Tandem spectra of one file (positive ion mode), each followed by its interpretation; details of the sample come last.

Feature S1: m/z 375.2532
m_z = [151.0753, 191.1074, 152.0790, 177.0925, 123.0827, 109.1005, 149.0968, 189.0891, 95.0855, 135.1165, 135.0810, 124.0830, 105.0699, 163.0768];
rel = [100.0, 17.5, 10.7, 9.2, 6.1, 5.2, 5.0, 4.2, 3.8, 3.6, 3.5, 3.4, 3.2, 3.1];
ion = ["C9H11O2+", "C12H15O2+", "", "", "", "C8H13+", "C10H13O+", "", "", "", "", "", "", ""]
Assignment: [M+H]+ of C23H34O4; best candidate, uncertain: CC(=CCCC1(C)CCc2cc(O)c(C)c(C)c2O1)CCCC(C)C(=O)O. Retention 4.0 min.
Chance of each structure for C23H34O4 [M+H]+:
- CC(=CCCC1(C)CCc2cc(O)c(C)c(C)c2O1)CCCC(C)C(=O)O (0.58)
- none of these (0.42)

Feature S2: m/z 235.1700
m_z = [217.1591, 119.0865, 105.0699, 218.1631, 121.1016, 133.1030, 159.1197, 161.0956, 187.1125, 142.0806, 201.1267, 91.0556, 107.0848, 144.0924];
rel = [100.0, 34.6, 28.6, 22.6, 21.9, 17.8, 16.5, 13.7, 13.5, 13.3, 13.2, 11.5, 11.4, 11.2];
ion = ["C15H21O+ (H2O lost)", "C9H11+", "C8H9+", "", "C9H13+", "", "", "C11H13O+ (C4H10O lost)", "C13H15O+ (C2H8O lost)", "", "C14H17O+ (CH6O lost)", "", "C8H11+", ""]
Assignment: Likely formula C15H22O2 ([M+H]+, ion C15H23O2+). Retention 4.0 min.

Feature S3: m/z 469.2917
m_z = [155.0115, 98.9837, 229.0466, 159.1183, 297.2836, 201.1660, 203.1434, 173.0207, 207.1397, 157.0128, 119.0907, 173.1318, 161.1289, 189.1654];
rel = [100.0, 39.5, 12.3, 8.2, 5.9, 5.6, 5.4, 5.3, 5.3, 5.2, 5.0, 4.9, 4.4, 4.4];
ion = ["", "", "C11H10NaO4+", "", "", "", "C14H19O+", "C8H6NaO3+", "", "C6H5O5+", "", "C13H17+", "", ""]
Assignment: Tentative composition C27H42NaO5+. This scan alone may not settle the call. Retention 4.0 min.

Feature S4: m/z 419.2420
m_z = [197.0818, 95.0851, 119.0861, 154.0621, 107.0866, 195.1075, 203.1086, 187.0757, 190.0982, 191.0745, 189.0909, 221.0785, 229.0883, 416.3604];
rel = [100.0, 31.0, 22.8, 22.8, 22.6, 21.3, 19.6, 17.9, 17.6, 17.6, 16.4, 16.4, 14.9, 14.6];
ion = ["C10H13O4+", "C7H11+", "C9H11+", "C8H10O3+•", "C8H11+", "", "", "C12H11O2+", "C12H14O2+•", "", "C12H13O2+", "", "", ""]
Assignment: Likely formula C24H34O6 ([M+H]+, ion C24H35O6+). Retention 4.1 min.
Chance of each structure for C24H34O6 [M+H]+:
- CJ-13, COc1cc(OC)c2c(c1)C(CCCCCCC1CCC3(CCC(C)O3)O1)OC2=O (0.39)
- COc1cc(OC)c2c(c1)C(CCCCCC1CCCC3(CCC(C)O3)O1)OC2=O (0.06)
- none of these (0.55)

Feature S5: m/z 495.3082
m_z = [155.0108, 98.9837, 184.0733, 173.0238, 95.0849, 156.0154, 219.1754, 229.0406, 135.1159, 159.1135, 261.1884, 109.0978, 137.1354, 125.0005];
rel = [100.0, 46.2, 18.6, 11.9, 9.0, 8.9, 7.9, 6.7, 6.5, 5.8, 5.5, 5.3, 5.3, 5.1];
ion = ["C3H8O5P+", "H4O4P+", "C9H12O4+•", "", "C7H11+", "", "C15H23O+", "", "", "", "", "", "", "C2H6O4P+"]
Assignment: Composition C24H48O8P+; not identified further. Retention 4.2 min.

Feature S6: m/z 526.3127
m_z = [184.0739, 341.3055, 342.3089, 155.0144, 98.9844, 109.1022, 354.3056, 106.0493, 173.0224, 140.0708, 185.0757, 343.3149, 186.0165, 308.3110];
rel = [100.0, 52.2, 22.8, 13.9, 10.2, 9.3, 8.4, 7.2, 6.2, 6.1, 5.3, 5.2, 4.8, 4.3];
ion = ["C5H15NO4P+", "C21H41O3+", "", "", "H4O4P+", "C8H13+", "", "C3H8NO3+", "", "C7H10NO2+", "", "", "C3H9NO6P+", ""]
Assignment: A weak lead: LPS 18:0, C24H48NO9P, [M+H]+. Retention 4.2 min.

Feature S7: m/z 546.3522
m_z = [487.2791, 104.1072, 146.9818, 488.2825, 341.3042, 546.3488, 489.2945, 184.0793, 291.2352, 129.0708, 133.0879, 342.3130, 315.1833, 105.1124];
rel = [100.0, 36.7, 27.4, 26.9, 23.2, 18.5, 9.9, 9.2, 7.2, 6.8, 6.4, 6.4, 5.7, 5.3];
ion = ["C23H45NaO7P+ (C3H9N lost)", "C5H14NO+", "C2H5NaO4P+", "", "C21H41O3+", "precursor", "C23H47NaO7P+ (C3H7N lost)", "", "", "C10H9+", "", "", "", ""]
Assignment: A weak lead: LPC 18:0, C26H54NO7P, [M+Na]+. Retention 4.4 min.

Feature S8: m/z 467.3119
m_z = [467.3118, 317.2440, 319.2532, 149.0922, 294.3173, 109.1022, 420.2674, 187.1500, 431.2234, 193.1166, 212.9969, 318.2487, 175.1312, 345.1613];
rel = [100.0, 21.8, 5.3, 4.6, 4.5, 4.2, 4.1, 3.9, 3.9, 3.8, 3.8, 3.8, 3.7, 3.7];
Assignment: Composition C28H44NaO4+; not identified further. This ion alone may not settle the call. Retention 4.4 min.

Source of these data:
Source: Mus musculus
Instrument: impact
Material: feces
Genotype: ApoE knockout
Data set: ApoE-Knockout Mice Hypoxia Antibiotics
Keywords: Fecal, Mouse, Hypoxia
